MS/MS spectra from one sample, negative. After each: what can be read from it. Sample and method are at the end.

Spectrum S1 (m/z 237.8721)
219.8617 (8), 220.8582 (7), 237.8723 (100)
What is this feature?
Reads as inorganic or metal-containing ion. A better scan would help confirm this. Estimated probability 0.78. It comes off at 0.3 min. Energy setting: 30.

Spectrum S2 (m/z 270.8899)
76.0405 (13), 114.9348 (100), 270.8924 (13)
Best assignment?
Reads as inorganic or metal-containing ion. A better scan would help confirm this. Estimated probability 0.78. It comes off at 0.2 min. Energy setting: 30.

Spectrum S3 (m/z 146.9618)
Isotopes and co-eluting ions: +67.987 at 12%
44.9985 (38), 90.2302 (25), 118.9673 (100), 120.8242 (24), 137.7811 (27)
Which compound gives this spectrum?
Reads as inorganic or metal-containing ion. A better scan would help confirm this. Estimated probability 0.72. It comes off at 1.7 min. Energy setting: 30.

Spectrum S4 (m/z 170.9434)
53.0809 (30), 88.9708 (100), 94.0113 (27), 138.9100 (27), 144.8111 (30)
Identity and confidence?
Best ion formula, uncertain: C2H3O5S2-. It comes off at 0.7 min. Energy setting: 30.

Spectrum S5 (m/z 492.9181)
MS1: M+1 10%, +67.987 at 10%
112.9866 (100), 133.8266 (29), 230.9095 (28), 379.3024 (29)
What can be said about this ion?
Reads as inorganic or metal-containing ion. Estimated probability 0.65. It comes off at 0.9 min. Energy setting: 30.

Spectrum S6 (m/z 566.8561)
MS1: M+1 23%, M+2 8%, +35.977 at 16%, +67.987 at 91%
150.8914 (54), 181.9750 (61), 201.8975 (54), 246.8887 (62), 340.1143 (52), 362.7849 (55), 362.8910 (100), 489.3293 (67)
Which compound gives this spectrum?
Reads as inorganic or metal-containing ion. Estimated probability 0.65. It comes off at 1.0 min. Energy setting: 30.

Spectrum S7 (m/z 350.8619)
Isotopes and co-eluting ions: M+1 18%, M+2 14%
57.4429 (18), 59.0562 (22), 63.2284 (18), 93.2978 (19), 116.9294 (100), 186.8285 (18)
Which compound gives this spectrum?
Reads as inorganic or metal-containing ion. A better scan would help confirm this. Estimated probability 0.78. It comes off at 1.2 min. Energy setting: 30.

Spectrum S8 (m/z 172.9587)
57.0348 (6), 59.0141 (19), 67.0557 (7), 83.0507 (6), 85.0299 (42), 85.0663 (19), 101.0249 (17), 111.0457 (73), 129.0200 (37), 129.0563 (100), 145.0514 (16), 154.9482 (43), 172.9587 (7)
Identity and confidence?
Neutral losses: H2O to 154.9482. The spectrum may be mixed. It comes off at 1.1 min. Energy setting: 30.

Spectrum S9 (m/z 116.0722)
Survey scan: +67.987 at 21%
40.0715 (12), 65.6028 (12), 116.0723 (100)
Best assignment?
Best ion formula, uncertain: C5H10NO2-. A better scan would help confirm this. It comes off at 0.9 min. Energy setting: 30.

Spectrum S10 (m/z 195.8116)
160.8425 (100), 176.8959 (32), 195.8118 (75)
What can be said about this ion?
Reads as inorganic or metal-containing ion. Estimated probability 0.80. It comes off at 0.8 min. Energy setting: 30.

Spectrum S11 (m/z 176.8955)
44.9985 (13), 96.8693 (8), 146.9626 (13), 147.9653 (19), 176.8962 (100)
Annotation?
Reads as inorganic or metal-containing ion. Estimated probability 0.65. It comes off at 0.2 min. Energy setting: 30.

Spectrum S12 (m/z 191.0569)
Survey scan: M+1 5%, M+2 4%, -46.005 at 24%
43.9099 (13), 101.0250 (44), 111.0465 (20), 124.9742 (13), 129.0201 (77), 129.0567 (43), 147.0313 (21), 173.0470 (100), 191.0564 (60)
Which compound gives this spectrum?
The ion is C7H11O6-. A better scan would help confirm this. It comes off at 0.2 min. Energy setting: 30.

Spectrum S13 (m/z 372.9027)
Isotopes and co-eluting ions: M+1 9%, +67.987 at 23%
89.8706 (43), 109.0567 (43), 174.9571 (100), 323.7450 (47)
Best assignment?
Reads as inorganic or metal-containing ion. Estimated probability 0.65. It comes off at 1.7 min. Energy setting: 30.

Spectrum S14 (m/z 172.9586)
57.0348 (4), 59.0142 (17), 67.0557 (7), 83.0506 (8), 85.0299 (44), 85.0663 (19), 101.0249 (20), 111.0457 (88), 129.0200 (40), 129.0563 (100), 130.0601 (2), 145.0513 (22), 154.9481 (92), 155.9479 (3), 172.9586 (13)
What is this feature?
Neutral losses: H2O to 154.9481. The spectrum may be mixed. It comes off at 0.4 min. Energy setting: 30.

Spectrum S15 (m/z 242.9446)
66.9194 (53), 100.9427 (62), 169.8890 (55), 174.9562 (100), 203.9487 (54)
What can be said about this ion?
Reads as inorganic or metal-containing ion. Estimated probability 0.65. The spectrum may be mixed. It comes off at 1.6 min. Energy setting: 30.

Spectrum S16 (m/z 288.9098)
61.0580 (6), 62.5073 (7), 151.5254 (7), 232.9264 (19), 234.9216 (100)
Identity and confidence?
Best ion formula, uncertain: C6H4Cl2O7P-. A better scan would help confirm this. Estimated probability 0.72. It comes off at 0.7 min. Energy setting: 30.

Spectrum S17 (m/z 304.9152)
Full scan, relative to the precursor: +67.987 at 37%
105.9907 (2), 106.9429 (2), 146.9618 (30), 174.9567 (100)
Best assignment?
Reads as inorganic or metal-containing ion. Estimated probability 0.65. It comes off at 0.6 min. Energy setting: 30.

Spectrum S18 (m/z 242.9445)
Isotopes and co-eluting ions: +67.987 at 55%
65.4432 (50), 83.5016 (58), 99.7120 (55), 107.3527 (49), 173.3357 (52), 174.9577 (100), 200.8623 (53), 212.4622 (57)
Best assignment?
Best ion formula, uncertain: C2H6NaO8P2-. This ion alone may not settle the call. Some main peaks are unassigned, so the spectrum may be mixed. It comes off at 0.9 min. Energy setting: 30.

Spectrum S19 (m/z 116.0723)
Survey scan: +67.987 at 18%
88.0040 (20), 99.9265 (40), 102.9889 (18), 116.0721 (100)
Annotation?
Best ion formula, uncertain: C5H10NO2-. It comes off at 2.3 min. Energy setting: 30.

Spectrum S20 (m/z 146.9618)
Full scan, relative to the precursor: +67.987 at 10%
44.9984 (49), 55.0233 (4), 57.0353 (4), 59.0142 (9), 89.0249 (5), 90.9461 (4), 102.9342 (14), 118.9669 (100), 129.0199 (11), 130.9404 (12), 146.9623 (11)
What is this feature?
Neutral losses: CO to 118.9669. It comes off at 1.5 min. Energy setting: 30.

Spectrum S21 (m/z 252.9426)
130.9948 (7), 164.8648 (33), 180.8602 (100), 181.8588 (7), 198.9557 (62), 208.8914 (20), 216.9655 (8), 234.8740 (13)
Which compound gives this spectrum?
Reads as inorganic or metal-containing ion. Estimated probability 0.80. It comes off at 0.7 min. Energy setting: 30.

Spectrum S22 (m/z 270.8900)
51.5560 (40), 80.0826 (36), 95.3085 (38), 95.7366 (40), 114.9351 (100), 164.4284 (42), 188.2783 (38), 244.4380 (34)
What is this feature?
Reads as inorganic or metal-containing ion. A better scan would help confirm this. Estimated probability 0.78. It comes off at 1.1 min. Energy setting: 30.

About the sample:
Acquired on: Thermo Orbitrap Exploris 120
Run details: material: sterilized milk culture; method: negative ion mode; strain: isolate A40; group: psychrophile; treatment: psychrophilic isolate inoculated, 6.5 C for 10 days; chromatography: Reversed phase; ACQUITY UPLC HSS T3 (150 x 2.1mm,1.8um)
Title: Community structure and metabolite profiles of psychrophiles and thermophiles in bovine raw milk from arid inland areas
